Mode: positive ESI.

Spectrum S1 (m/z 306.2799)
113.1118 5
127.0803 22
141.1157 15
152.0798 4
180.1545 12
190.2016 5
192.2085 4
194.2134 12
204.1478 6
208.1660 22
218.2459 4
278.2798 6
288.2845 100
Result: Tentative composition C20H36NO+. Some main peaks are unassigned, so the spectrum may be mixed. RT = 21.3 min

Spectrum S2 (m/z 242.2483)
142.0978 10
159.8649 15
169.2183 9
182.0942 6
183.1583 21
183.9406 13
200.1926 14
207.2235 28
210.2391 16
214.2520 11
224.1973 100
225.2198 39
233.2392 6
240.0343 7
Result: Tentative composition C15H32NO+. Some main peaks are unassigned, so the spectrum may be mixed. RT = 21.3 min

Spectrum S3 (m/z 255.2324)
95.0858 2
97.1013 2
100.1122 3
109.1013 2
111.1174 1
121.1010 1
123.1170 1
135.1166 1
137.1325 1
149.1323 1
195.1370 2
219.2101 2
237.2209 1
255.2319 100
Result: Mass differences fit H2O to 237.2209, 2 H2O to 219.2101. Fragments: 97.1013 C7H13+, 95.0858 C7H11+. Ion formula C16H31O2+; adduct and structure open. (p = 1.00). RT = 21.4 min

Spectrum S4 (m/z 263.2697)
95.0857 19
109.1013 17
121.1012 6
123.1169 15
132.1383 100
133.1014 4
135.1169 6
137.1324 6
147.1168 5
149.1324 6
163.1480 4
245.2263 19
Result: Tentative composition C14H35N2O2+. This scan alone may not settle the call. (p = 0.72). RT = 21.5 min

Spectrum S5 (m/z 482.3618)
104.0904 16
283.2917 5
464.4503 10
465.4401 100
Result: Ion formula C24H53NO6P+; adduct and structure open. This scan alone may not settle the call. Some main peaks are unassigned, so the spectrum may be mixed. RT = 21.5 min

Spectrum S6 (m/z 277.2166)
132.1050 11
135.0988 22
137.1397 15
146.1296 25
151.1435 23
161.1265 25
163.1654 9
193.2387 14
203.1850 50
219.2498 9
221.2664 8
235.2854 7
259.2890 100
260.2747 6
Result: Ion formula C18H29O2+; adduct and structure open. This scan alone may not settle the call. Some main peaks are unassigned, so the spectrum may be mixed. RT = 21.6 min

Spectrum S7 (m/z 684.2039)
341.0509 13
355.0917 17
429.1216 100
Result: Reads as siloxane background ion. This scan alone may not settle the call. (p = 0.93). RT = 21.6 min

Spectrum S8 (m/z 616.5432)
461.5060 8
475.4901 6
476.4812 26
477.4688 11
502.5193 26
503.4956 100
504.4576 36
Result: Reads as inorganic or metal-containing ion. This scan alone may not settle the call. (p = 0.78). RT = 21.7 min

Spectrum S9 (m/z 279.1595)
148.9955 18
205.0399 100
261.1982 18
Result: Ion formula C16H23O4+; adduct and structure open. This scan alone may not settle the call. Some main peaks are unassigned, so the spectrum may be mixed. RT = 21.7 min

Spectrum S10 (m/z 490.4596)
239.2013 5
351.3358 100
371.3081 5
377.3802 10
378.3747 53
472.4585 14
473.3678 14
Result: C28H56N7+; most likely C28H55N7 as [M+H]+. No structure assigned. This scan alone may not settle the call. (p = 0.91). RT = 21.8 min

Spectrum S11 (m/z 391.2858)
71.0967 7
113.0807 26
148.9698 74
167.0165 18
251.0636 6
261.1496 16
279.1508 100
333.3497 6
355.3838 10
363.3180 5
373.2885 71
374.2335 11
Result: Tentative composition C24H39O4+. This scan alone may not settle the call. Some main peaks are unassigned, so the spectrum may be mixed. RT = 21.9 min

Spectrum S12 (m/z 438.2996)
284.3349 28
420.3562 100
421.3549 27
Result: Ion formula C21H45NO6P+; adduct and structure open. This scan alone may not settle the call. Some main peaks are unassigned, so the spectrum may be mixed. RT = 21.9 min

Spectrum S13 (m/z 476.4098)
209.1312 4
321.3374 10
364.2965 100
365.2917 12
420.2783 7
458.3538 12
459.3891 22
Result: Tentative composition C30H54NO3+. (p = 0.57). RT = 22.0 min

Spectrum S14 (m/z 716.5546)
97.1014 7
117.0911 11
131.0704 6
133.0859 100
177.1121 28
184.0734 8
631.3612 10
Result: [M+NH4]+ of C36H74O12; a weak lead is CCCCCCCCCCCCCCOCCOCCOCCOCCOCCOCCOCCOCCOCCOCCOCCO or something close to it. Class: Organooxygen compounds. (p = 0.52). RT = 22.0 min.
Structure candidates for C36H74O12 [M+NH4]+, most likely first: CCCCCCCCCCCCCCOCCOCCOCCOCCOCCOCCOCCOCCOCCOCCOCCO, p=0.44; something else, p=0.56

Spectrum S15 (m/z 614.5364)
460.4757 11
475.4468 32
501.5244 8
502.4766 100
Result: Tentative composition C36H72NO6+. This scan alone may not settle the call. (p = 0.63). RT = 22.0 min

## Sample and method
Sample origin: Homo sapiens
Mass spectrometer: LTQ Orbitrap Velos
This injection: material: primary lung fibroblasts; treatment: mock infection (control); method: lipidomics LC-MS/MS, HSST3 column, positive mode; time: 12 h
Title: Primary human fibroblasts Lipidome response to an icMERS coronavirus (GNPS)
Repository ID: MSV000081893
